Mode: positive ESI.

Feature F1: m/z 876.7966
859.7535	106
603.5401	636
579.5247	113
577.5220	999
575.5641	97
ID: Composition C55H106NO6+; not identified further. This scan alone may not settle the call. Observed at 1679 s.

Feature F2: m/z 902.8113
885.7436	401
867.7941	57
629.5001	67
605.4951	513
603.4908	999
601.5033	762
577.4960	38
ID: Composition C57H108NO6+; not identified further. Observed at 1681 s.

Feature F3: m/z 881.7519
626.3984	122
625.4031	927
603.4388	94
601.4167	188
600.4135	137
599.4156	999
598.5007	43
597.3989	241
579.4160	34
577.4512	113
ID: Composition C55H102NaO6+; not identified further. This scan alone may not settle the call. Observed at 1682 s.

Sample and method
Source: Homo sapiens
Mass spectrometer: LTQ Velos ETD
Method: LC-MS/MS lipidomics, positive mode
Clinical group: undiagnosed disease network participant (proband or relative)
Material: blood plasma
Data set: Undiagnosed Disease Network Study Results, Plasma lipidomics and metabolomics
